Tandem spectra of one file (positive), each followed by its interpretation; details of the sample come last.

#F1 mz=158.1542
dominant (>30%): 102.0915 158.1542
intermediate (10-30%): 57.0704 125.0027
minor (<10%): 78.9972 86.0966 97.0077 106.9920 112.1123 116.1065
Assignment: Neutral losses: C4H8 to 102.0915. Likely formula C9H19NO ([M+H]+, ion C9H20NO+). Confidence 0.82. Elutes at 242 s.

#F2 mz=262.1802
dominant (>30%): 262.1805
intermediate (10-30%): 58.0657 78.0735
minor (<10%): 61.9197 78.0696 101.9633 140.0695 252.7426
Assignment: Best ion formula, uncertain: C16H24NO2+. Elutes at 185 s.

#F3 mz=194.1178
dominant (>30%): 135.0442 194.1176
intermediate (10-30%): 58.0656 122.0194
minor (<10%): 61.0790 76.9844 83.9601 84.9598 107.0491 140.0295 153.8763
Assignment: Neutral losses: C3H9N to 135.0442. Likely formula C11H15NO2 ([M+H]+, ion C11H16NO2+). A better scan would help confirm this. Confidence 0.86. Elutes at 15 s.
Ranked candidates for C11H15NO2 [M+H]+: 1,3-Benzodioxolylbutanamine, CCC(N)Cc1ccc2c(c1)OCO2 0.17; 3-[[ethyl(methyl)amino]methyl]benzoic acid, CCN(C)Cc1cccc(C(=O)O)c1 0.03; other 0.80

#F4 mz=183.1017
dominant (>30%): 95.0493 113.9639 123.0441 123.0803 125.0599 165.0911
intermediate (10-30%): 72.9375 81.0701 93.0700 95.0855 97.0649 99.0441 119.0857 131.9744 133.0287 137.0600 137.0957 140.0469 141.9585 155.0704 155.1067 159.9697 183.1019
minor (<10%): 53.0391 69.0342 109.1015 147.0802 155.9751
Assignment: Neutral losses: H2O to 165.0911, C2H4 to 155.0704, CH2O2 to 137.0957, C2H4O2 to 123.0803. Fragment formulas: 123.0441 C7H7O2+, 95.0493 C6H7O+. Likely formula C10H14O3 ([M+H]+, ion C10H15O3+). Confidence 0.81. Elutes at 2 s.

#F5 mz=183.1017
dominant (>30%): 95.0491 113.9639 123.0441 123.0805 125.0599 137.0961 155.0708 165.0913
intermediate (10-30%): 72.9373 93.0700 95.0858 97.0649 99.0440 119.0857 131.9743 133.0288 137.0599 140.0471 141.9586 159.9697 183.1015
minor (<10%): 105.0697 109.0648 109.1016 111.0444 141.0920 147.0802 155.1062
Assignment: Neutral losses: H2O to 165.0913, C2H4 to 155.0708, CH2O2 to 137.0961, C2H4O2 to 123.0805. Peaks explained: 123.0805 C8H11O+, 123.0441 C7H7O2+, 95.0491 C6H7O+. Likely formula C10H14O3 ([M+H]+, ion C10H15O3+). Confidence 0.80. Elutes at 46 s.

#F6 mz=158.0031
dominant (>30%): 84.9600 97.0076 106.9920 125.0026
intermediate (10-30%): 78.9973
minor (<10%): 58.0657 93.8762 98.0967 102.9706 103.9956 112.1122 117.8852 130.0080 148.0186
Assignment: Likely calcium adduct ion: CaC6H4N3+. Confidence 0.67. Elutes at 17 s.

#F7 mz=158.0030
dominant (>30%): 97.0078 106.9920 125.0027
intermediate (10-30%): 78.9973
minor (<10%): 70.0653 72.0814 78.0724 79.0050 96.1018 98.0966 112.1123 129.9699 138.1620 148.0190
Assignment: Unknown. Elutes at 202 s.

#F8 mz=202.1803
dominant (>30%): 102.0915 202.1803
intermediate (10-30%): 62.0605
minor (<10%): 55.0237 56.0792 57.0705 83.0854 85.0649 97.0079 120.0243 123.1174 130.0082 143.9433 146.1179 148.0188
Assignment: [M+H]+ of C11H23NO2, probably 4-Hydroxy-1-(2-hydroxyethyl)-2,2,6,6-tetramethylpiperidine, CC1(C)CC(O)CC(C)(C)N1CCO. Likely class: Piperidines. Confidence 0.76. Elutes at 15 s.
Ranked candidates for C11H23NO2 [M+H]+: 4-Hydroxy-1-(2-hydroxyethyl)-2,2,6,6-tetramethylpiperidine, CC1(C)CC(O)CC(C)(C)N1CCO 0.76; 1-(2-hydroxyethyl)-2,2,5,6-tetramethylpiperidin-4-ol, CC1C(O)CC(C)(C)N(CCO)C1C 0.04; 1-(2-hydroxyethyl)-2,2,5,5-tetramethylpiperidin-4-ol, CC1(C)CN(CCO)C(C)(C)CC1O 0.04; other 0.16

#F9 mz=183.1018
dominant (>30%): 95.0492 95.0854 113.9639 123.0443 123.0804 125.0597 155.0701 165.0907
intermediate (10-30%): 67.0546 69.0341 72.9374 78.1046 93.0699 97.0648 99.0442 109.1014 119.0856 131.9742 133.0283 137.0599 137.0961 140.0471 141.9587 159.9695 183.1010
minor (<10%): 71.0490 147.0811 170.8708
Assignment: Neutral losses: H2O to 165.0907, C2H4 to 155.0701, CH2O2 to 137.0961, C2H4O2 to 123.0804. Assigned ions: 125.0597 C7H9O2+, 123.0443 C7H7O2+, 95.0492 C6H7O+. Likely formula C10H14O3 ([M+H]+, ion C10H15O3+). Confidence 0.80. Elutes at 107 s.

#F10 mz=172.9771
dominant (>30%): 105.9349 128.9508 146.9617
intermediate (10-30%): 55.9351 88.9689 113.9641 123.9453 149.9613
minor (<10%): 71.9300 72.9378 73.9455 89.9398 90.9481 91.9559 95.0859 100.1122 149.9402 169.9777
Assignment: Likely inorganic or metal-containing ion. Confidence 0.80. Elutes at 19 s.

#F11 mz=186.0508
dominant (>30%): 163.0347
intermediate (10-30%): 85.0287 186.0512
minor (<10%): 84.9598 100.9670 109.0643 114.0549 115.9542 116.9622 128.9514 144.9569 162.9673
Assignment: By mass alone: 114.0549 C5H8NO2+, 85.0287 C4H5O2+. Elutes at 17 s.

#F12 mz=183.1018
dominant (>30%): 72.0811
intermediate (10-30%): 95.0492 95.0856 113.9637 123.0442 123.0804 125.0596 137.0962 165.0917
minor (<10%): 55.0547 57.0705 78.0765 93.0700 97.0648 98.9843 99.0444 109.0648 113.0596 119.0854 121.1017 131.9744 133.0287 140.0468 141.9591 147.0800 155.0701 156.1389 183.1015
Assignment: Neutral losses: H2O to 165.0917, CH2O2 to 137.0962, C2H4O2 to 123.0804. Main product ions: 123.0804 C8H11O+, 123.0442 C7H7O2+. The ion is C10H15O3+. Confidence 0.99. Elutes at 188 s.

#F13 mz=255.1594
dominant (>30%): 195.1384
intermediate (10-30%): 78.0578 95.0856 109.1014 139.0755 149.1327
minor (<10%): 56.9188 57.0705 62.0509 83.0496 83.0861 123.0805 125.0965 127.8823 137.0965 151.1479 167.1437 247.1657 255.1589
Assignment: Neutral losses: C2H4O2 to 195.1384, C6H10O4 to 109.1014. Likely formula C14H22O4 ([M+H]+, ion C14H23O4+). Confidence 0.88. Elutes at 249 s.

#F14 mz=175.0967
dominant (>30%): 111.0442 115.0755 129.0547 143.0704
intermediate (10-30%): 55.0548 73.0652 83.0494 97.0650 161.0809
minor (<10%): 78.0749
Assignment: Neutral losses: CH4O to 143.0704, C2H6O to 129.0547, C2H4O2 to 115.0755. [M+H]+ of C8H14O4, probably Dimethyl adipate, COC(=O)CCCCC(=O)OC. Likely class: Fatty Acyls. Confidence 0.76. Elutes at 188 s.
Ranked candidates for C8H14O4 [M+H]+: Dimethyl adipate, COC(=O)CCCCC(=O)OC 0.76; other 0.24

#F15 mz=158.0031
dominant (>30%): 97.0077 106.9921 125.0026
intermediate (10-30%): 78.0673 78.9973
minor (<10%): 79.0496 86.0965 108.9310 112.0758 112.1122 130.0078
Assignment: No confident match or formula. Elutes at 226 s.

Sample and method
Acquired on: Q Exactive
Run type: blank
Study: Pharm vs Control Skin study
Tags: Skin, Metabolomics, Drugs
